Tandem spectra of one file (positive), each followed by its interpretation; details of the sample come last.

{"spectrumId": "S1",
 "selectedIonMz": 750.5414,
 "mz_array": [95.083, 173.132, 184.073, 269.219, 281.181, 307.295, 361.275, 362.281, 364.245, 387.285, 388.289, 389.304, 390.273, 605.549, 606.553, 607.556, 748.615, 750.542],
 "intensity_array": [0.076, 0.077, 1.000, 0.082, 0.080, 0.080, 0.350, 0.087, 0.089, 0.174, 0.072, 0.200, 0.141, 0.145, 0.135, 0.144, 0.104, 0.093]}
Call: Tentative composition C43H77NO7P+. Class: Glycerophospholipids. (p = 0.79). Retention time: 10.1 min.
Peak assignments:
750.542: precursor
605.549: C39H73O4+ (loss of C4H4NO3P)
389.304: C25H41O3+
361.275: C23H37O3+
173.132: C13H17+

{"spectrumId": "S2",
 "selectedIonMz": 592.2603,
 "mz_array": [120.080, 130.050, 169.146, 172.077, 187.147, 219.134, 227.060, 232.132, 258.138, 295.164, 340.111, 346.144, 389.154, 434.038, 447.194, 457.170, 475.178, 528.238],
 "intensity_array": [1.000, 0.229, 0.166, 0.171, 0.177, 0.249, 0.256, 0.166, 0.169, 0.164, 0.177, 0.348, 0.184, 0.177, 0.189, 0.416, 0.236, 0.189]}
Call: Fragments with one fitting formula: 130.050 C5H8NO3+, 120.080 C8H10N+. No formula scored well. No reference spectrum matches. Retention time: 3.8 min.

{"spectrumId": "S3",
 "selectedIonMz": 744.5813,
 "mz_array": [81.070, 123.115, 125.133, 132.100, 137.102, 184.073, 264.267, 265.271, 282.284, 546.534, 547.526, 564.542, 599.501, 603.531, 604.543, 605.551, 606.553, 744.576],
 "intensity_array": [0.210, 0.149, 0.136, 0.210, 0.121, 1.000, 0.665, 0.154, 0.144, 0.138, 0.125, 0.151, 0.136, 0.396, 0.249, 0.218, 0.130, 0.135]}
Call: Fragments with one fitting formula: 125.133 C9H17+, 81.070 C6H9+. No formula scored well. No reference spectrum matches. Retention time: 12.1 min.

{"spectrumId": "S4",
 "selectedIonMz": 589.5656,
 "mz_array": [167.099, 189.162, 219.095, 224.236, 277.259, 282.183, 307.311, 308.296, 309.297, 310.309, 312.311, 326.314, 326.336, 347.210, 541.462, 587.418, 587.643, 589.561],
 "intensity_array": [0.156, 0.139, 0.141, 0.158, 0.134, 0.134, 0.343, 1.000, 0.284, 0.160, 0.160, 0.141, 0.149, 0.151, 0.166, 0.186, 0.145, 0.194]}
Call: Tentatively Ethylene dioleamide, CCCCCCCCC=CCCCCCCCC(=O)NCCNC(=O)CCCCCCCC=CCCCCCCCC or a related isomer (C38H72N2O2, [M+H]+). Retention time: 11.7 min.

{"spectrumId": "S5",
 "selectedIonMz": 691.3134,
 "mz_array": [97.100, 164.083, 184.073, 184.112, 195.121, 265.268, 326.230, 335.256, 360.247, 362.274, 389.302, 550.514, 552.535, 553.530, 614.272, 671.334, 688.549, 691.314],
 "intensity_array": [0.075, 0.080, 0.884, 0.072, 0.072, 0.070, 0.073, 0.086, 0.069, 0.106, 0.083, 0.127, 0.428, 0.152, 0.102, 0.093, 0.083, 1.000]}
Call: Fragments with one fitting formula: 97.100 C7H13+. No formula scored well. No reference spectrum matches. Retention time: 8.7 min.

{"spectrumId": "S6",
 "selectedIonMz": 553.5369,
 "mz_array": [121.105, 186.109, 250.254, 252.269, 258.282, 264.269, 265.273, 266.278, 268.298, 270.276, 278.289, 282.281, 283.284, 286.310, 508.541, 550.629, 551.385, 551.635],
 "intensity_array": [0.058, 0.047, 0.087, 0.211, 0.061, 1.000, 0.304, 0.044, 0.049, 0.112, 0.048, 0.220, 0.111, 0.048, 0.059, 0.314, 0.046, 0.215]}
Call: Tentative composition C35H70NO3+. What was isolated is the M+1 isotope of that ion. Retention time: 10.5 min.

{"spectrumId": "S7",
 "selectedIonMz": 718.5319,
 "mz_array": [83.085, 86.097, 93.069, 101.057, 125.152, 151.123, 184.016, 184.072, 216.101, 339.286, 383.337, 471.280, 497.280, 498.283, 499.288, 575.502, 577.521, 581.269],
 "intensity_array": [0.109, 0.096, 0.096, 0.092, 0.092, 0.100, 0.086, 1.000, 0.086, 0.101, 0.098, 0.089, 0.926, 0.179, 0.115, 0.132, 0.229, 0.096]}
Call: Fragments with one fitting formula: 151.123 C9H15N2+, 86.097 C5H12N+, 83.085 C6H11+. No formula scored well. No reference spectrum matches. Retention time: 11.6 min.

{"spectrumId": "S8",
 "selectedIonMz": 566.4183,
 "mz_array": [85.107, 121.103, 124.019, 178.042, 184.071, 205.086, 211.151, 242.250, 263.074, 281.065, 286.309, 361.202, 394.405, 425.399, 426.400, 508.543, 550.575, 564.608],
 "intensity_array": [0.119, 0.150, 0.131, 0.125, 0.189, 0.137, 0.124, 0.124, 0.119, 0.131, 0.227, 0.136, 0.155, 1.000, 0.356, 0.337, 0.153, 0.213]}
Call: Tentative composition C29H61NO7P+. Retention time: 9.9 min.

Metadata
Organism listed for the study: Pseudomonas aeruginosa group
Instrument: maXis
Health: cystic fibrosis
Material: sputum culture in artificial CF medium
Setting: pH 8.5
Study: WinCF pH Experiments
Repository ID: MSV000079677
